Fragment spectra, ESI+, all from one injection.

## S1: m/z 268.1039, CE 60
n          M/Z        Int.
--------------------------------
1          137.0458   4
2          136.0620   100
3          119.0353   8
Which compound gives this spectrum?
Likely Adenosine, Nc1ncnc2c1ncn2C1OC(CO)C(O)C1O (C10H13N5O4, [M+H]+). Observed at 0.9 min.
Peaks:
137.0458 C5H5N4O+
136.0620 C5H6N5+ protonated adenine
119.0353 C5H3N4+
Ranked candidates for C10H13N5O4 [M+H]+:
Adenosine, Nc1ncnc2c1ncn2C1OC(CO)C(O)C1O (84%)
other (16%)

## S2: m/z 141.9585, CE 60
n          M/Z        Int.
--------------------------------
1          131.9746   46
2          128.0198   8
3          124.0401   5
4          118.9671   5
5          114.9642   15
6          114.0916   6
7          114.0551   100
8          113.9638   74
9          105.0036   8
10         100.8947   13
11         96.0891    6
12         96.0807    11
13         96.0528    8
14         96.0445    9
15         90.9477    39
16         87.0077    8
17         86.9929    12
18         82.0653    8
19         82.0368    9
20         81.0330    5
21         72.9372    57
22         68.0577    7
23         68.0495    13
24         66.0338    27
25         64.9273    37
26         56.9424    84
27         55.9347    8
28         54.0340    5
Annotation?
Likely inorganic or metal-containing ion. Observed at 0.9 min.

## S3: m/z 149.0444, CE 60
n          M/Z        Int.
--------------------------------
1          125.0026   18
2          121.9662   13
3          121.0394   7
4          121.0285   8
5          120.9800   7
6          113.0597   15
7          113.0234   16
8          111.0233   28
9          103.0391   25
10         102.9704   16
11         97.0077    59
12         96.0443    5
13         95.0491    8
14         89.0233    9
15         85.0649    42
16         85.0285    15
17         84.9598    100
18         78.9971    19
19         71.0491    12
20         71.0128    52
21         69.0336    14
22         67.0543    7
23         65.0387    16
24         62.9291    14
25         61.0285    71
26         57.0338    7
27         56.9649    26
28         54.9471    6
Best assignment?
C5H9O5+; most likely C5H8O5 as [M+H]+. No structure assigned. Some main peaks are unassigned, so the spectrum may be mixed. The spectrum may be mixed. Observed at 0.9 min.

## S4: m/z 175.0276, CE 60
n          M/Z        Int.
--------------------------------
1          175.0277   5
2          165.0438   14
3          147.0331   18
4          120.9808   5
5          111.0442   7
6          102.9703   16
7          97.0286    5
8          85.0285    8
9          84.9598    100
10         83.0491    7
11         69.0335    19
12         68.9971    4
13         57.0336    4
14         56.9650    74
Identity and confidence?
Precursor loses CO to 147.0331. Low-mass fragments fit 111.0442 C6H7O2+, 97.0286 C5H5O2+, 85.0285 C4H5O2+, 83.0491 C5H7O+, 69.0335 C4H5O+. Observed at 1.0 min.

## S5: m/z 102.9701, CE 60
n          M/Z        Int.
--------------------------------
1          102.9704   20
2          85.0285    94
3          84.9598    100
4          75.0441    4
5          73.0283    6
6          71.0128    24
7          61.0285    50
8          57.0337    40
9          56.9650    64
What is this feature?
Likely inorganic or metal-containing ion. The spectrum may be mixed. Observed at 0.8 min.

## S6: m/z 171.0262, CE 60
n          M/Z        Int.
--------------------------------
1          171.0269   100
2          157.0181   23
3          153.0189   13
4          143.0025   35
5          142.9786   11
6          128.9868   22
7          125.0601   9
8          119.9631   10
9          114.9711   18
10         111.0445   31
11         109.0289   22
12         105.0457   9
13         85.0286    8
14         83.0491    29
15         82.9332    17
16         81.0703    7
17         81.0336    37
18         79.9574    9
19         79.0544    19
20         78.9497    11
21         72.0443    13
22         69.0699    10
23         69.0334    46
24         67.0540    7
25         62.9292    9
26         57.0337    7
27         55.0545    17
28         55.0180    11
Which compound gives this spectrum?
C5H8NaO5+; most likely C5H8O5 as [M+Na]+. No structure assigned. Observed at 1.0 min.

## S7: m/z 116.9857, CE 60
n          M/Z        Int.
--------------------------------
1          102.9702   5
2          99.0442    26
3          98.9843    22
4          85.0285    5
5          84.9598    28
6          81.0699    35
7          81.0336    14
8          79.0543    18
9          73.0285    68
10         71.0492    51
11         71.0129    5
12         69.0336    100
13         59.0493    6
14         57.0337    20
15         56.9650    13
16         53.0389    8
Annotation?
Likely inorganic or metal-containing ion. This scan alone may not settle the call. The spectrum may be mixed. Observed at 0.9 min.

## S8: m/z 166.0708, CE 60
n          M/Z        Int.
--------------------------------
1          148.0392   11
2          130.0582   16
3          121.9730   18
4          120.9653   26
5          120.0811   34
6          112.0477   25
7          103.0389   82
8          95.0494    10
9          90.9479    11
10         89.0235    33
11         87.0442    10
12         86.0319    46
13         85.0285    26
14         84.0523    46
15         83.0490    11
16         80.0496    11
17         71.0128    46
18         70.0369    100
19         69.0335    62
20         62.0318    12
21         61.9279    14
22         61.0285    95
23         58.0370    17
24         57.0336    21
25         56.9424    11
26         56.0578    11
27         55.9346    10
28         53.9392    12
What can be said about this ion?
C5H12NO5+; most likely C5H8O5 as [M+NH4]+. No structure assigned. Observed at 0.9 min.

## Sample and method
Mass spectrometer: Thermo Q Exactive Orbitrap
Run details: run type: pooled QC; method: positive mode, data-dependent top5 MS2; chromatography: Reversed phase; ACQUITY UPLC BEH C18 (100 x 2.1mm,1.7um); material: Plant
Title: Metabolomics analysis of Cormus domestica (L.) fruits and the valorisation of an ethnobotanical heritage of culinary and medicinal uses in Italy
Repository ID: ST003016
